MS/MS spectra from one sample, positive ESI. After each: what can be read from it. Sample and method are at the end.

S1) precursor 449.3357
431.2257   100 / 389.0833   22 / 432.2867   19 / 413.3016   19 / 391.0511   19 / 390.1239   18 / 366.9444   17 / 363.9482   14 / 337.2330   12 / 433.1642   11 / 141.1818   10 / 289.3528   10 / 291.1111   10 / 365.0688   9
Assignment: Best ion formula, uncertain: C26H45N2O4+. A better scan would help confirm this. Much of the strong signal is not assigned to this ion. Retention time: 12.3 min.

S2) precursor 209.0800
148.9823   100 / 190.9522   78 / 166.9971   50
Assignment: Likely calcium adduct ion: CaC5H17N2O4+. A better scan would help confirm this. Retention time: 12.6 min.

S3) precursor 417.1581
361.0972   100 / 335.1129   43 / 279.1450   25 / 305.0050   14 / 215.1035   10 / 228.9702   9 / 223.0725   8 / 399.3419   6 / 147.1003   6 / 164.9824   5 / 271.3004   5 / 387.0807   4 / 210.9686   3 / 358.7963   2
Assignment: [M+H]+ of C19H30O6P2; best candidate, uncertain: CC(C)(C)c1ccc(OP2OCC3(COP(O)OC3)CO2)c(C(C)(C)C)c1. A better scan would help confirm this. Retention time: 12.7 min.
Possible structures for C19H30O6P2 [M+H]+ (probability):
CC(C)(C)c1ccc(OP2OCC3(COP(O)OC3)CO2)c(C(C)(C)C)c1: 0.53
not listed: 0.47
Annotated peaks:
147.1003 C7H15O3+
361.0972 C15H23O6P2+ (loss of C4H8)

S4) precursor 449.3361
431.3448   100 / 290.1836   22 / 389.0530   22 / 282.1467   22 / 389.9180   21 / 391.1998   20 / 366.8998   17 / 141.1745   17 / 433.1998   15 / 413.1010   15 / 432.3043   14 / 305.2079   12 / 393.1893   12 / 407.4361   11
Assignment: Best ion formula, uncertain: C26H45N2O4+. A better scan would help confirm this. Much of the strong signal is not assigned to this ion. Retention time: 12.7 min.

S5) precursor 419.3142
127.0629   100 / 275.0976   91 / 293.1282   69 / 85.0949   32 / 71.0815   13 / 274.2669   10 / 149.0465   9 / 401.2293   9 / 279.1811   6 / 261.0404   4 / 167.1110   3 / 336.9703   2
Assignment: Ion formula C26H43O4+; adduct and structure open. A better scan would help confirm this. Much of the strong signal is not assigned to this ion. Retention time: 12.7 min.

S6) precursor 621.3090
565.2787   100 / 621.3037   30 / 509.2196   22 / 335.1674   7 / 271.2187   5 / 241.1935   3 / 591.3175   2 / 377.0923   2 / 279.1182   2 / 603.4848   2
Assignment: Ion formula C33H51O7P2+; adduct and structure open. A better scan would help confirm this. Retention time: 12.8 min.

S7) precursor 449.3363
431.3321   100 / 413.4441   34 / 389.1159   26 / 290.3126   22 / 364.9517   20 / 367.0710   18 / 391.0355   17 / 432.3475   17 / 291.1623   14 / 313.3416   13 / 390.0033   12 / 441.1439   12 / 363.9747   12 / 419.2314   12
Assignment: Best ion formula, uncertain: C26H45N2O4+. A better scan would help confirm this. Retention time: 13.1 min.

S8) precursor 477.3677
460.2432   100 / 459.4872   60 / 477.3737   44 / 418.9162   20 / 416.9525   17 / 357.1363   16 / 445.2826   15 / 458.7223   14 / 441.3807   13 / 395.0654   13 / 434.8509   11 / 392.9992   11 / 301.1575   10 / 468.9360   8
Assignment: Best ion formula, uncertain: C28H49N2O4+. A better scan would help confirm this. Much of the strong signal is not assigned to this ion. Retention time: 13.1 min.

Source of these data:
Sample origin: Homo sapiens
Instrument: LTQ Velos ETD
Study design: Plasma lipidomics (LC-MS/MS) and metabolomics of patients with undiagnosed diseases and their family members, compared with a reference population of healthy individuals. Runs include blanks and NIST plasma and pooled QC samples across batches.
Method: LC-MS/MS lipidomics, positive mode
Material: blood plasma
Clinical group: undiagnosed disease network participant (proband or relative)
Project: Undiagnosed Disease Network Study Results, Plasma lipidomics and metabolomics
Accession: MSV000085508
